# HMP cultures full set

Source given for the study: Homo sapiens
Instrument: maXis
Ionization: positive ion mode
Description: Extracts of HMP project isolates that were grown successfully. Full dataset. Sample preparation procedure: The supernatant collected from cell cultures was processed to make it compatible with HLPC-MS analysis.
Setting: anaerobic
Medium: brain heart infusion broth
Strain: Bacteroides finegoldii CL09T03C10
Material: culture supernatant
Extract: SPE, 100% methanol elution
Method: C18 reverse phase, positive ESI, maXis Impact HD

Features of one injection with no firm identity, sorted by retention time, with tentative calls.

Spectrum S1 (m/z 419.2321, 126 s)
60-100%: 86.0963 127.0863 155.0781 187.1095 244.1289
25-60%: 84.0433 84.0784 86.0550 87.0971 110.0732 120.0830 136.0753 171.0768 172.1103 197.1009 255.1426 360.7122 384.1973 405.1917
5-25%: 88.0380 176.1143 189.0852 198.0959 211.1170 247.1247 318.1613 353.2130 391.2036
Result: Small ions: 136.0753 C8H10NO+, 127.0863 C6H11N2O+, 86.0963 C5H12N+. Formula: undetermined. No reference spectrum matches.

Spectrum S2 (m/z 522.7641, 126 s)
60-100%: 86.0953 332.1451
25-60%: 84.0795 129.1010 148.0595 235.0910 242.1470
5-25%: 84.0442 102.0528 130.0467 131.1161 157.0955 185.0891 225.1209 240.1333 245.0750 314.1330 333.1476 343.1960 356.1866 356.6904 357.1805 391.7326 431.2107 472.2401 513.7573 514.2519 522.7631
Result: Small ions: 86.0953 C5H12N+, 84.0795 C5H10N+, 84.0442 C4H6NO+. Formula: undetermined. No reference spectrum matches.

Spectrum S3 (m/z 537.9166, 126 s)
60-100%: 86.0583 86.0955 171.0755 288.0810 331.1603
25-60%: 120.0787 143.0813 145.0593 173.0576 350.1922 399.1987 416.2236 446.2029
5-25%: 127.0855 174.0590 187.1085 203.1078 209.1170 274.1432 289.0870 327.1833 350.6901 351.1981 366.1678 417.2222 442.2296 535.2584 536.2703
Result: Small ions: 145.0593 C5H9N2O3+, 86.0955 C5H12N+, 86.0583 C4H8NO+. Formula: undetermined. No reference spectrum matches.

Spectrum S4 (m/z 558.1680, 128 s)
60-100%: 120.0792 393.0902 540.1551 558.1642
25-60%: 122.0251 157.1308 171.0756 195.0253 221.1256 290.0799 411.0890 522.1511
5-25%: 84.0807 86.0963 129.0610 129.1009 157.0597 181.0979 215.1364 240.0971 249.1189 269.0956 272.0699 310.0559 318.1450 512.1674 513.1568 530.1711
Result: Losses from the precursor: H2O to 540.1551, CO to 530.1711. Fragment formulas: 540.1551 C22H30N5O7S2+, 171.0756 C7H11N2O3+, 120.0792 C8H10N+. Likely formula C22H31N5O8S2 ([M+H]+, ion C22H32N5O8S2+).

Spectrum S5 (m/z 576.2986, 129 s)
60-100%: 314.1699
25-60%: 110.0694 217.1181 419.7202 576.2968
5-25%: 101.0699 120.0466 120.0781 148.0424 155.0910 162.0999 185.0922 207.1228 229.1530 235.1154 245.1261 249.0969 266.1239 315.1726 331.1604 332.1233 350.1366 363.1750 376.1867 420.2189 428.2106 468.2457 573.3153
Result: Ion formula probably C28H42N5O8+. A better scan would help confirm this.

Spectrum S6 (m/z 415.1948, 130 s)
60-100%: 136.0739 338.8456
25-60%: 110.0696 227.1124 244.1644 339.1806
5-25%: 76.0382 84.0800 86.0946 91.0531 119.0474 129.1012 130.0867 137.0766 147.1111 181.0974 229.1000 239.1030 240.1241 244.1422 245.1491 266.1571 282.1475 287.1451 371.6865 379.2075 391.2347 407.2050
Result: Ion formula probably C21H27N4O5+. A better scan would help confirm this.

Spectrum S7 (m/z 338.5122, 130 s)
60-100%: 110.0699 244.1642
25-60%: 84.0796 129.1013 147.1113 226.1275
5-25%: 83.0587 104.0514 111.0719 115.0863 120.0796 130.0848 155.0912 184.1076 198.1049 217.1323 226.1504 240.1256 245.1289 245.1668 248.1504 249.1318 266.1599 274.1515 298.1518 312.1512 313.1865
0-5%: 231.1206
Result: Small ions: 120.0796 C8H10N+, 115.0863 C5H11N2O+, 84.0796 C5H10N+. Formula: undetermined. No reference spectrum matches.

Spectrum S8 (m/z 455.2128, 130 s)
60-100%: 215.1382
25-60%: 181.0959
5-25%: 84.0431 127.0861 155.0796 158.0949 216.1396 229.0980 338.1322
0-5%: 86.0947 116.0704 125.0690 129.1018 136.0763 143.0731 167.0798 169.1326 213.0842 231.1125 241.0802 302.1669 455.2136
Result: Fragments: 229.0980 C18H13+, 215.1382 C10H19N2O3+, 181.0959 C9H13N2O2+, 155.0796 C7H11N2O2+, 127.0861 C6H11N2O+, 84.0431 C4H6NO+. Ion formula probably C20H31N4O8+.

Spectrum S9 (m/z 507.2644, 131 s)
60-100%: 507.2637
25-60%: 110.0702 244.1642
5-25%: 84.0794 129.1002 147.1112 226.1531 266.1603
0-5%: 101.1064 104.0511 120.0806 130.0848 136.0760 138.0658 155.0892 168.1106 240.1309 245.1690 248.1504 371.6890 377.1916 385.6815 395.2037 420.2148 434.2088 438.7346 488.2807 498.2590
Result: Small ions: 147.1112 C6H15N2O2+, 84.0794 C5H10N+. Formula: undetermined. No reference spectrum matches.

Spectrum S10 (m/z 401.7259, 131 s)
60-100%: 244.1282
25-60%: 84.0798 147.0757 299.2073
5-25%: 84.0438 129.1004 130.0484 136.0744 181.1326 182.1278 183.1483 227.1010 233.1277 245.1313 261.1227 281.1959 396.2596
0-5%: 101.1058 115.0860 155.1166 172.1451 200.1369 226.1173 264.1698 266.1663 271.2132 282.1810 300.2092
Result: Small ions: 130.0484 C5H8NO3+, 84.0798 C5H10N+, 84.0438 C4H6NO+. Formula: undetermined. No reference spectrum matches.

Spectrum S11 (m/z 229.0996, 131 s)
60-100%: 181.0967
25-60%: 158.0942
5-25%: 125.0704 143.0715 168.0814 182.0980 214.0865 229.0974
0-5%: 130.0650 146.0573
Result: Fragments: 181.0967 C9H13N2O2+, 130.0650 C9H8N+, 125.0704 C6H9N2O+. Tentatively cyclo(methionylpropyl), CSCCC1NC(=O)C2CCCN2C1=O or a related isomer (C10H16N2O2S, [M+H]+). Class: Carboxylic acids and derivatives.
Candidates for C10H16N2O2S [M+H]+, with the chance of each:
  cyclo(methionylpropyl), CSCCC1NC(=O)C2CCCN2C1=O: 63%
  not listed: 37%

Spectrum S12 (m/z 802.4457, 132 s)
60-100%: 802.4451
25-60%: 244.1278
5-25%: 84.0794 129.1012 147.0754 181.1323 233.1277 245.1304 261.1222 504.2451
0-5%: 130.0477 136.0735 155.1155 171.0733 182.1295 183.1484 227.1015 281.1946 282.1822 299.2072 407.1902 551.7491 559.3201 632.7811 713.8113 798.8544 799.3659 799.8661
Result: Peaks explained: 233.1277 C13H17N2O2+, 147.0754 C5H11N2O3+, 129.1012 C6H13N2O+, 84.0794 C5H10N+. Tentatively CC(NC(=O)C(N)CCCCN)C(=O)NC(C(=O)N1CCCC1C(=O)NC(Cc1ccc(O)cc1)C(=O)N1CCCC1C(=O)NC(CCC(N)=O)C(=O)O)C(C)C or a related isomer (C38H59N9O10, [M+H]+). Class: Carboxylic acids and derivatives.
Candidates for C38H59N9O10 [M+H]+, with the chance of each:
  CC(NC(=O)C(N)CCCCN)C(=O)NC(C(=O)N1CCCC1C(=O)NC(Cc1ccc(O)cc1)C(=O)N1CCCC1C(=O)NC(CCC(N)=O)C(=O)O)C(C)C: 55%
  not listed: 45%

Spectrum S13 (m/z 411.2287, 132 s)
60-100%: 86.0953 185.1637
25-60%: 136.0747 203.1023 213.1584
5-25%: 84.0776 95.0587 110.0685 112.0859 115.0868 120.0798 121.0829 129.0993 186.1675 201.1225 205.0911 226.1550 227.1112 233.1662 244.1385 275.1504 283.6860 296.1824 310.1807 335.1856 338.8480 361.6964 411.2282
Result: Small ions: 120.0798 C8H10N+, 115.0868 C5H11N2O+, 86.0953 C5H12N+. Formula: undetermined. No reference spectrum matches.

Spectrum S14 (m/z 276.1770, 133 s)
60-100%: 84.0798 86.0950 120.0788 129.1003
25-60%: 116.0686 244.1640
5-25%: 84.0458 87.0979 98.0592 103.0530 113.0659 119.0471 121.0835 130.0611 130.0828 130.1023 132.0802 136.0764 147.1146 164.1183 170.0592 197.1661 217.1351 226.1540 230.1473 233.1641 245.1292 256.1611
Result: Small ions: 116.0686 C5H10NO2+, 86.0950 C5H12N+, 84.0798 C5H10N+. Formula: undetermined. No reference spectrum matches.

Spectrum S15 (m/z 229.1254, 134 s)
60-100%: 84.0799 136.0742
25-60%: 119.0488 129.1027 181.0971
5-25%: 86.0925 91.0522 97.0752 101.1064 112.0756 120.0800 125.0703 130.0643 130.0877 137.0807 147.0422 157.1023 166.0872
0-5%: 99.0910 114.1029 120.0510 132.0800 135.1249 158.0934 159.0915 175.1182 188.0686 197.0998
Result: Small ions: 101.1064 C5H13N2+. Formula: undetermined. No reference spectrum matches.

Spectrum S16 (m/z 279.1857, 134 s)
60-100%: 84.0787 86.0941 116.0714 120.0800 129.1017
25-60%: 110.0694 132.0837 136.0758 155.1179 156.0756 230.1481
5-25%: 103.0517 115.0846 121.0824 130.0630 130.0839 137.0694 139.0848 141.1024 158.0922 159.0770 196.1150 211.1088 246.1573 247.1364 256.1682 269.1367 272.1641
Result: Ion formula probably C19H23N2+. A better scan would help confirm this. Much of the strong signal is not assigned to this ion.

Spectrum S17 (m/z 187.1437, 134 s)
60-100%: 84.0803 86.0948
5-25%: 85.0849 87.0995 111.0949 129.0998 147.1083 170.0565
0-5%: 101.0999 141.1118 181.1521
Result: Likely formula C9H18N2O2 ([M+H]+, ion C9H19N2O2+). A better scan would help confirm this.

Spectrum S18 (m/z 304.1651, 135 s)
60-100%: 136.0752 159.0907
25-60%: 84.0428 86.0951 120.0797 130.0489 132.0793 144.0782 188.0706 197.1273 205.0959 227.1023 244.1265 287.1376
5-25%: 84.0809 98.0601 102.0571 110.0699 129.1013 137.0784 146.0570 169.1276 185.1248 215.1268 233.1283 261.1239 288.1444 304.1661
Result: Losses from the precursor: NH3 to 287.1376. Peaks explained: 159.0907 C10H11N2+, 136.0752 C8H10NO+. Likely Val-trp, CC(C)C(N)C(=O)NC(Cc1c[nH]c2ccccc12)C(=O)O or a close isomer (C16H21N3O3, [M+H]+).
Candidates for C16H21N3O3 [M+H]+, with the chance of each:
  2-(2-aminopentanoylamino)-3-(1H-indol-3-yl)propanoic acid, CCCC(N)C(=O)NC(Cc1c[nH]c2ccccc12)C(=O)O: 21%
  Val-trp, CC(C)C(N)C(=O)NC(Cc1c[nH]c2ccccc12)C(=O)O: 16%
  tryptophylvaline, CC(C)C(NC(=O)C(N)Cc1c[nH]c2ccccc12)C(=O)O: 14%
  not listed: 49%

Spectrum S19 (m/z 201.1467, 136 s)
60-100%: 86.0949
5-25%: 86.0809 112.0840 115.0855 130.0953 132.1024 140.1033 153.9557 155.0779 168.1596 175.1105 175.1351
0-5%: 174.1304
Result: Small ions: 130.0953 C5H12N3O+. Formula: undetermined. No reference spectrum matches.
